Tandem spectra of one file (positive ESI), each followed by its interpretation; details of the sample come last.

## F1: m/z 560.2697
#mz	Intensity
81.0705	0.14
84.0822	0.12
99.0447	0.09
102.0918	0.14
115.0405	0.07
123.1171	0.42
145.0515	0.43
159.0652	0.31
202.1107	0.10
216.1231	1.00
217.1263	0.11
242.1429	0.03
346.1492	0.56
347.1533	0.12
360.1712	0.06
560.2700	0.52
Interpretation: Low-mass fragments fit 102.0918 C5H12NO+, 99.0447 C5H7O2+, 81.0705 C6H9+. RT 2.8 min.

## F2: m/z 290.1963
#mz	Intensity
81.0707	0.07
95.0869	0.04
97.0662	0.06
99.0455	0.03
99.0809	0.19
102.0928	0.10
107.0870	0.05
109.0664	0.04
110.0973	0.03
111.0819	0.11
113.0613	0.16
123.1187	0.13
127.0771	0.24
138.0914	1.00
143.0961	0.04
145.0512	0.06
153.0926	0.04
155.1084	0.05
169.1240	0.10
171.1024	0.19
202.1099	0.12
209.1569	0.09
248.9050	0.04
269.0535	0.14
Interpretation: C14H28NO5+; most likely C14H27NO5 as [M+H]+. No structure assigned. Likely class: Carboxylic acids and derivatives. This scan alone may not settle the call. RT 2.8 min.

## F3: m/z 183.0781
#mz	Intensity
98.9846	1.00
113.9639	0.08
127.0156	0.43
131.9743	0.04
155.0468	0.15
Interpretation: Losses from the precursor: C2H4 to 155.0468, C4H8 to 127.0156. [M+H]+ of C6H15O4P; probably Triethyl phosphate, CCOP(=O)(OCC)OCC or a near isomer. RT 2.8 min.
Possible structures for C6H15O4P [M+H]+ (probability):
- Triethyl phosphate, CCOP(=O)(OCC)OCC 0.49
- none of these 0.51

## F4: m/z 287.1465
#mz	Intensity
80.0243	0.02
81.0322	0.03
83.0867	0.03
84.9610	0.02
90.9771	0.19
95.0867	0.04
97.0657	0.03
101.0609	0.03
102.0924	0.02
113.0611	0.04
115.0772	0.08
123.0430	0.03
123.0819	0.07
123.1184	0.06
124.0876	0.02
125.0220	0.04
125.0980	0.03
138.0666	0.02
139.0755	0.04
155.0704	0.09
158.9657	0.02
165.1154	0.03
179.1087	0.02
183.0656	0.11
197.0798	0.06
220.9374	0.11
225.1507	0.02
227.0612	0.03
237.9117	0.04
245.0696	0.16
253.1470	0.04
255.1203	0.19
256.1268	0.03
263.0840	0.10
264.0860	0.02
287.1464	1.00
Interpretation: Losses from the precursor: CH4O to 255.1203. Low-mass fragments fit 138.0666 C6H8N3O+, 97.0657 C6H9O+, 80.0243 C3H2N3+. RT 2.8 min.

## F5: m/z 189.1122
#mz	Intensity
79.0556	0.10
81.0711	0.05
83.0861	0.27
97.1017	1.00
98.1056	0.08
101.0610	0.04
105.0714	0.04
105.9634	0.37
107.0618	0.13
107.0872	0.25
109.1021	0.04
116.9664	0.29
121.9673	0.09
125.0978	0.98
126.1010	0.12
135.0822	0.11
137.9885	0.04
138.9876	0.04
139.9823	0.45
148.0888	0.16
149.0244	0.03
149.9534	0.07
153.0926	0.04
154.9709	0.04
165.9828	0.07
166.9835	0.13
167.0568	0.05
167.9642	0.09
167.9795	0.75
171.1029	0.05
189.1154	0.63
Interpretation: Losses from the precursor: 3 H2O to 135.0822, CH2O2 + H2O to 125.0978. Low-mass fragments fit 97.1017 C7H13+, 83.0861 C6H11+. RT 2.8 min.

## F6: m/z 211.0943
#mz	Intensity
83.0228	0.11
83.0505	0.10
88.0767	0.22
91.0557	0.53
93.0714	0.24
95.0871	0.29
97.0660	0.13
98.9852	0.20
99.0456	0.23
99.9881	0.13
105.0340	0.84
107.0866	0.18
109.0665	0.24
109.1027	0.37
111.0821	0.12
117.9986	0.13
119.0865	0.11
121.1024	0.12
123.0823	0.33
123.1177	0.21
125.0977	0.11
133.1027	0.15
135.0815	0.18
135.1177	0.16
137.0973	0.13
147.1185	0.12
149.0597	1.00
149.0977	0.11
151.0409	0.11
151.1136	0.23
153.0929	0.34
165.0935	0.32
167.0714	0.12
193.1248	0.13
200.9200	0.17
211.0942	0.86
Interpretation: Ion formula probably C9H16NaO4+. This scan alone may not settle the call. RT 2.8 min.

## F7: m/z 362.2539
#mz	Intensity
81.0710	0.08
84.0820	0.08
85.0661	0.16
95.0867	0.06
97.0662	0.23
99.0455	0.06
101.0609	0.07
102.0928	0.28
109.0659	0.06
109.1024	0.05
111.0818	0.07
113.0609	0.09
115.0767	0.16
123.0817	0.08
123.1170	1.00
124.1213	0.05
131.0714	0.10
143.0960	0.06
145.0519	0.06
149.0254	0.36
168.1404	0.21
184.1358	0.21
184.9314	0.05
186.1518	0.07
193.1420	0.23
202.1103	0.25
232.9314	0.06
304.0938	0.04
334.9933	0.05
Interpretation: Composition C18H36NO6+; not identified further. This scan alone may not settle the call. RT 2.8 min.

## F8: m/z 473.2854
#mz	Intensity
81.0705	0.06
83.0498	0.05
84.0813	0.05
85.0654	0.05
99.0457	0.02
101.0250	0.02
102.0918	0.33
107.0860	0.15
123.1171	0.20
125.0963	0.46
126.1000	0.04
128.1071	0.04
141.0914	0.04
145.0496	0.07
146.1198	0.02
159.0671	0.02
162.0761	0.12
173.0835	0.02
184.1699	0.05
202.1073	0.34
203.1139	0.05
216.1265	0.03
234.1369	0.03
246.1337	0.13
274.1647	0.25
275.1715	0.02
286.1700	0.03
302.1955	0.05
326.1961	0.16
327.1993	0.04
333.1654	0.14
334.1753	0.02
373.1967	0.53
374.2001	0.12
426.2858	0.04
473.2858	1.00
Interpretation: Low-mass fragments fit 107.0860 C8H11+, 102.0918 C5H12NO+, 85.0654 C5H9O+, 84.0813 C5H10N+, 81.0705 C6H9+. Tentative formulas, best first: C23H41N2O8+ (89% of fragment height). RT 2.8 min.

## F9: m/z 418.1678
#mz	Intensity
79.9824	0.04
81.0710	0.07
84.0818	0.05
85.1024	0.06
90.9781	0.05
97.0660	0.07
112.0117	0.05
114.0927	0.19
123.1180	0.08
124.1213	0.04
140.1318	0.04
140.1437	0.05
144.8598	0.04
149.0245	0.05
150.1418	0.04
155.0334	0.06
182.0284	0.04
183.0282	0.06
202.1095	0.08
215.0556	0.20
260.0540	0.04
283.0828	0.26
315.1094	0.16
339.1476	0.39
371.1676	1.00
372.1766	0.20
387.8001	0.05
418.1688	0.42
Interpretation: Low-mass fragments fit 140.1437 C9H18N+. RT 2.8 min.

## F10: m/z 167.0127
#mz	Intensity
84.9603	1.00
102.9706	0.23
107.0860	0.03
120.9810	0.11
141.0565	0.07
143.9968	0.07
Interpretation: Likely inorganic or metal-containing ion. RT 2.9 min.

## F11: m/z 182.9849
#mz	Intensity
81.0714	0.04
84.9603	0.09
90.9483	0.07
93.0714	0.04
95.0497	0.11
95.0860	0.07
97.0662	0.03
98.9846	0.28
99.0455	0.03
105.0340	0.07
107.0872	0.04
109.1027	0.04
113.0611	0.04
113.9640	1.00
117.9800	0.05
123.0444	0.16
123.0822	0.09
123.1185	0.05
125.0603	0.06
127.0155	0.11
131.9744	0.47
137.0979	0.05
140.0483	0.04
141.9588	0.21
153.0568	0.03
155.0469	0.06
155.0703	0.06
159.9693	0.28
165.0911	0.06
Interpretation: Reads as iron adduct ion (FeC5H7N2O2+). This scan alone may not settle the call. RT 2.9 min.

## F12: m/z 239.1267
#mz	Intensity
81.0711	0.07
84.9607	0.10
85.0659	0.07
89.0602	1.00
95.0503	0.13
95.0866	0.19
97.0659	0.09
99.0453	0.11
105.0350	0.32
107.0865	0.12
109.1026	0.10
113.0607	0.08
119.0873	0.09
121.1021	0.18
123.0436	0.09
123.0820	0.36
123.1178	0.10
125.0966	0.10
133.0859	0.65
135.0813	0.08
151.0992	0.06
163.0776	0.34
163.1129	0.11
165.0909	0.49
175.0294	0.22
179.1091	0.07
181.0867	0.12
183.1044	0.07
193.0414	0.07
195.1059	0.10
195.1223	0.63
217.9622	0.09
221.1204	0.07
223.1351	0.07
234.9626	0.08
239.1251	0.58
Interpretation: Ion formula probably C11H20NaO4+. RT 2.9 min.

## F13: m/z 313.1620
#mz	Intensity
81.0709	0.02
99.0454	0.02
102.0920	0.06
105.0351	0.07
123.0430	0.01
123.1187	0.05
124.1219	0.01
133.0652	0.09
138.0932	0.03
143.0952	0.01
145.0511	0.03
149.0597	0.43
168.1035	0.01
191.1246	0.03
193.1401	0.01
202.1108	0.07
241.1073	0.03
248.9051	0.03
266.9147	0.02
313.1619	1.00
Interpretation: C14H26NaO6+; most likely C14H26O6 as [M+Na]+. No structure assigned. This ion alone may not settle the call. RT 2.9 min.

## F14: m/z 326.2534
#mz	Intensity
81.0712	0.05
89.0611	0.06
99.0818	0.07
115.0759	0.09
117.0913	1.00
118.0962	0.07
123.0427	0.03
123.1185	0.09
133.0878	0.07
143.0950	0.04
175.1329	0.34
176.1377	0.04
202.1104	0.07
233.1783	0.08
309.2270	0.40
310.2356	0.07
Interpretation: Losses from the precursor: NH3 to 309.2270. C15H36NO6+; most likely C15H32O6 as [M+NH4]+. No structure assigned. This scan alone may not settle the call. RT 2.9 min.
Possible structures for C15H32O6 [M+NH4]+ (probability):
- OCCCOCCCOCCCOCCCOCCCO 0.18
- PPG (5), CC(O)COC(C)COC(C)COC(C)COC(C)CO 0.05
- none of these 0.77

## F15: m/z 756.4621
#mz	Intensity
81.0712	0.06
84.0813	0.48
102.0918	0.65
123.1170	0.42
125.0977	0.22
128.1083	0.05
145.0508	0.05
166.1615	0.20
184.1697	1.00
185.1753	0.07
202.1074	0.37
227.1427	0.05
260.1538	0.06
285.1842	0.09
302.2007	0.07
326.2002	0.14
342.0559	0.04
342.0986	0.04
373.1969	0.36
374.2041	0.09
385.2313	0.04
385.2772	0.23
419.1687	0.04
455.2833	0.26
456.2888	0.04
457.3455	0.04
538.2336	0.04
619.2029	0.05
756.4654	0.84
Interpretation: Low-mass fragments fit 102.0918 C5H12NO+, 84.0813 C5H10N+. Possible markers: 84.0813 (lysine or pipecolate immonium). RT 2.9 min.

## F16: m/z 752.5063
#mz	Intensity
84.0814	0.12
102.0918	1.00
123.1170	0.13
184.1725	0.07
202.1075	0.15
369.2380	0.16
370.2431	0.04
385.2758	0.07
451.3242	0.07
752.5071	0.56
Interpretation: Low-mass fragments fit 102.0918 C5H12NO+, 84.0814 C5H10N+. RT 2.9 min.

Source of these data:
Listed for the study as a whole: Homo sapiens, environmental samples
MS platform: Orbitrap (Q-Exactive)
Study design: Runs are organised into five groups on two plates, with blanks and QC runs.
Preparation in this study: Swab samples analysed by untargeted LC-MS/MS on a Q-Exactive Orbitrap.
Material: swab
